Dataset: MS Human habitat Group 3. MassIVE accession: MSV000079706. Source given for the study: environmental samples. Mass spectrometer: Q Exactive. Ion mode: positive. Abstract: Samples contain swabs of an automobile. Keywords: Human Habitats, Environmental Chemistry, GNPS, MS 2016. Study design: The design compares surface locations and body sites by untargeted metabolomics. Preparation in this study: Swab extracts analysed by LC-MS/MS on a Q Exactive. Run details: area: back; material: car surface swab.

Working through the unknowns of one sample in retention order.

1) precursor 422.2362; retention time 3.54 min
TOP (above 60% of base peak): 213.112 [C11H17O4+] 217.107 [C10H17O5+] 227.128 [C12H19O4+] 231.122 [C11H19O5+] 245.138 [C12H21O5+] 387.201 [C19H31O8+ loss of H2O + NH3]
HIGH (25-60%): 83.086 [C6H11+] 97.102 [C7H13+] 111.081 [C7H11O+] 125.096 143.070 [C7H11O3+] 175.097 [C8H15O4+] 189.112 [C9H17O4+] 355.052
MID (5-25%): 81.070 [C6H9+] 89.060 [C4H9O2+] 93.070 [C7H9+] 95.086 [C7H11+] 97.065 [C6H9O+] 99.045 [C5H7O2+] 107.086 [C8H11+] 123.044 [C7H7O2+] 123.081 125.060 [C7H9O2+] 135.080 137.132 [C10H17+] 153.091 [C9H13O2+] 157.086 [C8H13O3+] 161.083 [C10H11NO+•] 199.096 [C10H15O4+] 199.180 214.115 228.131 246.142 369.192 [C19H29O7+ loss of 2 H2O + NH3] 388.205
Result: Ion formula probably C19H36NO9+.

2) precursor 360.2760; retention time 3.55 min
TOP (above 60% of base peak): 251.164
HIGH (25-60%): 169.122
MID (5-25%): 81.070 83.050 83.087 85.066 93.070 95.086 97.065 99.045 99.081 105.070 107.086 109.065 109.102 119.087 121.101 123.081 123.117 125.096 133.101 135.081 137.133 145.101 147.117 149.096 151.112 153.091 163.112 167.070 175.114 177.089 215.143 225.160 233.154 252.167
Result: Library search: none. Candidate ion formulas, none certain: C19H38NO5+ (61% of fragment height). Small ions: 147.117 C11H15+, 145.101 C11H13+, 137.133 C10H17+, 123.117 C9H15+, 121.101 C9H13+, 109.102 C8H13+, 109.065 C7H9O+, 107.086 C8H11+, 105.070 C8H9+, 99.081 C6H11O+, 99.045 C5H7O2+, 97.065 C6H9O+, 95.086 C7H11+, 93.070 C7H9+, 83.050 C5H7O+, 81.070 C6H9+.

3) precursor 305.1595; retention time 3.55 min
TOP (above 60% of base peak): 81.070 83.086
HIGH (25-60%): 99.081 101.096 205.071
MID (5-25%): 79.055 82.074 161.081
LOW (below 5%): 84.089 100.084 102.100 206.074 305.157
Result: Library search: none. Candidate ion formulas, none certain: C14H25O7+ (77% of fragment height). Top candidate: [M+H]+ of C14H24O7. If C14H25O7+: peaks explained: 205.071 C8H13O6+, 161.081 C7H13O4+, 101.096 C6H13O+, 99.081 C6H11O+, 83.086 C6H11+, 81.070 C6H9+, 79.055 C6H7+.

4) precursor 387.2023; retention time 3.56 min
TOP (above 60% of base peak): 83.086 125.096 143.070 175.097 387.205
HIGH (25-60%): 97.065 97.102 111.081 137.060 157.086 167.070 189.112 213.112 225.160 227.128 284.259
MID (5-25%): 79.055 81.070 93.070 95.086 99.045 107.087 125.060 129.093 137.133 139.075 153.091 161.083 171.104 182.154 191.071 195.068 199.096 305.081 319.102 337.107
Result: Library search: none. Candidate ion formulas, none certain: C20H27N4O4+ (92% of fragment height); C19H31O8+ (84% of fragment height). Small ions: 137.133 C10H17+, 111.081 C7H11O+, 99.045 C5H7O2+, 97.102 C7H13+, 97.065 C6H9O+, 95.086 C7H11+, 93.070 C7H9+, 83.086 C6H11+, 81.070 C6H9+, 79.055 C6H7+.

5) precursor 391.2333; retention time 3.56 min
TOP (above 60% of base peak): 149.023 [C8H5O3+]
HIGH (25-60%): 83.086 [C6H11+] 125.096 175.097 [C8H15O4+] 373.223 [C19H33O7+ loss of H2O]
MID (5-25%): 79.055 [C6H7+] 81.071 [C6H9+] 93.070 [C7H9+] 95.086 [C7H11+] 97.102 [C7H13+] 99.045 [C5H7O2+] 107.086 [C8H11+] 111.081 [C7H11O+] 129.091 [C7H13O2+] 139.076 [C8H11O2+] 143.107 [C8H15O2+] 150.027 152.143 157.086 [C8H13O3+] 167.034 [C8H7O4+] 177.088 189.112 [C9H17O4+] 203.128 [C10H19O4+] 207.099 213.112 [C11H17O4+] 217.143 [C11H21O4+] 227.128 [C12H19O4+] 231.122 [C11H19O5+] 245.138 [C12H21O5+] 355.212 [C19H31O6+ loss of 2 H2O] 374.227
LOW (below 5%): 97.065 [C6H9O+] 109.065 [C7H9O+] 121.101 [C9H13+] 135.081 153.091 [C9H13O2+]
Result: Ion formula probably C19H35O8+.

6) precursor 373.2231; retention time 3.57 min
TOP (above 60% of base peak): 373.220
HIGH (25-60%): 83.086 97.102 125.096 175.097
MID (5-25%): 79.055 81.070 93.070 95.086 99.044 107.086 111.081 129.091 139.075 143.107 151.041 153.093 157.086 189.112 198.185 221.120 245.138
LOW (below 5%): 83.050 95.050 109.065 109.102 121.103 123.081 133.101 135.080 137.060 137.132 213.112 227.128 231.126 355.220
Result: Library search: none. Candidate ion formulas, none certain: C19H33O7+ (90% of fragment height). Small ions: 143.107 C8H15O2+, 137.132 C10H17+, 111.081 C7H11O+, 109.102 C8H13+, 109.065 C7H9O+, 107.086 C8H11+, 99.044 C5H7O2+, 97.102 C7H13+, 95.086 C7H11+, 95.050 C6H7O+, 93.070 C7H9+, 83.086 C6H11+, 83.050 C5H7O+, 81.070 C6H9+, 79.055 C6H7+.

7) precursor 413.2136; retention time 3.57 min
TOP (above 60% of base peak): 413.215 [precursor]
MID (5-25%): 81.071 83.086 [C6H11+] 89.060 [C4H9O2+] 93.070 [C7H9+] 95.050 [C6H7O+] 95.086 [C7H11+] 97.065 [C6H9O+] 97.102 [C7H13+] 99.045 [C5H7O2+] 107.086 [C8H11+] 109.065 [C7H9O+] 109.102 [C8H13+] 111.082 119.086 [C9H11+] 121.101 [C9H13+] 123.044 [C7H7O2+] 123.081 125.096 133.086 135.082 137.133 [C10H17+] 149.096 [C10H13O+] 151.039 [C8H7O3+] 153.091 [C9H13O2+] 165.093 183.102 [C10H15O3+] 197.079 [C8H14NaO4+] 209.120 211.094 [C9H16NaO4+] 263.128 293.175 [C17H25O4+] 297.182 333.205 [C18H30NaO4+ loss of CH4O4] 351.217 [C18H32NaO5+ loss of CH2O3]
LOW (below 5%): 101.060 [C5H9O2+]
Result: Likely formula C19H34O8 ([M+Na]+, ion C19H34NaO8+). This ion alone may not settle the call. Estimated probability 0.72.

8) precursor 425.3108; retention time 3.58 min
TOP (above 60% of base peak): 117.091 [C6H13O2+]
HIGH (25-60%): 175.133 [C9H19O3+]
MID (5-25%): 81.070 [C6H9+] 83.050 [C5H7O+] 85.065 [C5H9O+] 89.060 [C4H9O2+] 93.071 [C7H9+] 95.050 [C6H7O+] 95.086 [C7H11+] 97.065 [C6H9O+] 99.045 [C5H7O2+] 99.081 [C6H11O+] 107.086 [C8H11+] 109.065 [C7H9O+] 111.081 [C7H11O+] 115.076 [C6H11O2+] 118.095 123.044 [C7H7O2+] 123.080 123.117 [C9H15+] 125.096 137.132 [C10H17+] 151.039 [C8H7O3+] 157.122 [C9H17O2+] 177.055 233.174 [C12H25O4+] 247.132 268.166 275.127 357.068
LOW (below 5%): 83.086 [C6H11+] 101.097 [C6H13O+] 121.102 [C9H13+] 133.086 135.080 153.091 [C9H13O2+]
Result: Likely PPG (7), CC(O)COC(C)COC(C)COC(C)COC(C)COC(C)COC(C)CO or a close isomer (C21H44O8, [M+H]+). Estimated probability 0.77.
Ranked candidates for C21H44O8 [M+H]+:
- PPG (7), CC(O)COC(C)COC(C)COC(C)COC(C)COC(C)COC(C)CO, p=34%
- OCCCOCCCOCCCOCCCOCCCOCCCOCCCO, p=5%
- CC(O)COCC(C)OCC(C)OCC(C)OCC(C)OCC(C)OCC(C)O, p=4%
- none of these, p=57%

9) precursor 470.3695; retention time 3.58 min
TOP (above 60% of base peak): 117.091 [C6H13O2+] 309.148
HIGH (25-60%): 175.133 [C9H19O3+]
MID (5-25%): 81.071 [C6H9+] 87.045 [C4H7O2+] 89.060 [C4H9O2+] 93.070 [C7H9+] 95.086 [C7H11+] 99.045 [C5H7O2+] 99.082 103.039 [C4H7O3+] 105.070 [C8H9+] 107.050 [C7H7O+] 107.086 [C8H11+] 109.065 [C7H9O+] 115.076 [C6H11O2+] 118.096 121.101 [C9H13+] 125.096 127.112 [C8H15O+] 133.065 [C9H9O+] 133.086 135.080 137.060 [C8H9O2+] 139.112 [C9H15O+] 143.108 161.060 [C10H9O2+] 162.067 [C10H10O2+•] 185.096 [C13H13O+] 209.117 [C12H17O3+] 227.131 233.178 [C15H23NO+•] 235.075 310.151 425.311 [C21H45O8+ loss of C2H7N] 447.345
Result: Ion formula probably C23H52NO8+. This scan alone may not settle the call. Estimated probability 0.73.
Ranked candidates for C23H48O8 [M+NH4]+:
- CCOCC(C)OCC(C)OCC(C)OCC(C)OCC(C)OCC(C)OCC(C)O, p=24%
- CCOC(C)COC(C)COC(C)COC(C)COC(C)COC(C)COC(C)CO, p=6%
- none of these, p=70%

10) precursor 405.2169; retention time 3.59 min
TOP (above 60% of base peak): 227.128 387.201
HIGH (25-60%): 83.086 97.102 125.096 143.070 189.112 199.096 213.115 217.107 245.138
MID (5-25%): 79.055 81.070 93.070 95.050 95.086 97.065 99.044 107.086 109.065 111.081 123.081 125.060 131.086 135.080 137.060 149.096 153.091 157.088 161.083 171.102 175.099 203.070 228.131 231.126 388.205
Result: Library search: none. No formula scored well. Small ions: 131.086 C10H11+, 125.060 C7H9O2+, 111.081 C7H11O+, 109.065 C7H9O+, 107.086 C8H11+, 99.044 C5H7O2+, 97.102 C7H13+, 97.065 C6H9O+, 95.086 C7H11+, 95.050 C6H7O+, 93.070 C7H9+, 83.086 C6H11+, 81.070 C6H9+, 79.055 C6H7+.

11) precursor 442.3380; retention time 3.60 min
TOP (above 60% of base peak): 117.091 [C6H13O2+]
HIGH (25-60%): 175.133 [C9H19O3+]
MID (5-25%): 99.081 [C6H11O+] 115.076 [C6H11O2+] 118.095 176.136 233.175 [C12H25O4+] 425.311 [C21H45O8+ loss of NH3]
LOW (below 5%): 81.071 89.060 95.086 97.065 99.045 101.097 125.096 251.185 [C12H27O5+] 291.217 426.314
Result: Likely PPG (7), CC(O)COC(C)COC(C)COC(C)COC(C)COC(C)COC(C)CO or a close isomer (C21H44O8, [M+NH4]+). Class: Organooxygen compounds. Estimated probability 0.81.
Ranked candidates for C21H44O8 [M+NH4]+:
- PPG (7), CC(O)COC(C)COC(C)COC(C)COC(C)COC(C)COC(C)CO, p=44%
- OCCCOCCCOCCCOCCCOCCCOCCCOCCCO, p=10%
- CC(O)COCC(C)OCC(C)OCC(C)OCC(C)OCC(C)OCC(C)O, p=7%
- none of these, p=39%

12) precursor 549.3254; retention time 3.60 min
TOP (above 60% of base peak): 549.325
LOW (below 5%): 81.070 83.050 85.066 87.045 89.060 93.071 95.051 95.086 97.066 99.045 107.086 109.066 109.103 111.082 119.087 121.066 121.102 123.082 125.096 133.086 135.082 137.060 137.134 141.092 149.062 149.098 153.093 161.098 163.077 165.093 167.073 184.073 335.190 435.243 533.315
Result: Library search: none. No formula scored well. Small ions: 121.102 C9H13+, 107.086 C8H11+, 99.045 C5H7O2+, 95.086 C7H11+, 89.060 C4H9O2+, 87.045 C4H7O2+, 81.070 C6H9+. Possible markers: 89.060 (polyethylene glycol unit).

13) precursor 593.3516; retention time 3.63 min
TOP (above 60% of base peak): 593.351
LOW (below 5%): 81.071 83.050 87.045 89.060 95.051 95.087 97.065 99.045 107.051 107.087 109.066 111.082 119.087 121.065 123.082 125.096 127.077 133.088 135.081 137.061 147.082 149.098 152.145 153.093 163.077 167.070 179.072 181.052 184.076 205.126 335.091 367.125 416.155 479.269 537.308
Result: The ion is C27H54NaO12+. This ion alone may not settle the call.

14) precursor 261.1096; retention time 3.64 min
TOP (above 60% of base peak): 261.109 [precursor]
MID (5-25%): 81.071 83.086 [C6H11+] 101.096 [C6H13O+]
LOW (below 5%): 79.056 93.070 [C7H9+] 95.051 95.086 [C7H11+] 97.066 97.103 99.044 [C5H7O2+] 99.081 [C6H11O+] 101.025 105.071 107.086 [C8H11+] 109.067 109.103 119.087 121.066 121.103 123.082 125.098 131.087 133.101 135.082 145.103 147.119 149.025 149.098 151.076 [C9H11O2+] 157.103 159.119 161.098 173.098 175.076 [C11H11O2+ loss of C2H7NaO2] 245.156
Result: Ion formula probably C13H18NaO4+. Estimated probability 0.65.

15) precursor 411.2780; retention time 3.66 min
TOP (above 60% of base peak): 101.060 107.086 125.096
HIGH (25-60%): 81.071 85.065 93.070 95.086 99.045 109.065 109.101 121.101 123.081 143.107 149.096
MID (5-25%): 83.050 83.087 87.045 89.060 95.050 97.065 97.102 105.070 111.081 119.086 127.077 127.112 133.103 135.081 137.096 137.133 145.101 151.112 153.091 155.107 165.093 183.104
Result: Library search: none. No formula scored well. Small ions: 145.101 C11H13+, 137.133 C10H17+, 121.101 C9H13+, 119.086 C9H11+, 111.081 C7H11O+, 109.101 C8H13+, 109.065 C7H9O+, 107.086 C8H11+, 105.070 C8H9+, 101.060 C5H9O2+, 99.045 C5H7O2+, 97.102 C7H13+, 97.065 C6H9O+, 95.086 C7H11+, 95.050 C6H7O+, 93.070 C7H9+, 89.060 C4H9O2+, 87.045 C4H7O2+, 85.065 C5H9O+, 83.050 C5H7O+, 81.071 C6H9+. Possible markers: 89.060 (polyethylene glycol unit).

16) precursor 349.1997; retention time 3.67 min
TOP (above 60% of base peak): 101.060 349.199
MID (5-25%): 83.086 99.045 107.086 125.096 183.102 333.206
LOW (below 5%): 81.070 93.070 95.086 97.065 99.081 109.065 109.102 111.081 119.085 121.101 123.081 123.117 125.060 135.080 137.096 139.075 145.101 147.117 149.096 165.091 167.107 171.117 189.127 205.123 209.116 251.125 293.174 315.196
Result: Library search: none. Candidate ion formulas, none certain: C20H29O5+ (96% of fragment height). If C20H29O5+: fragment formulas: 293.174 C17H25O4+, 189.127 C13H17O+, 183.102 C10H15O3+, 171.117 C13H15+, 167.107 C10H15O2+, 165.091 C10H13O2+, 149.096 C10H13O+, 121.101 C9H13+, 109.065 C7H9O+, 107.086 C8H11+, 101.060 C5H9O2+, 99.045 C5H7O2+, 95.086 C7H11+, 93.070 C7H9+, 83.086 C6H11+, 81.070 C6H9+.
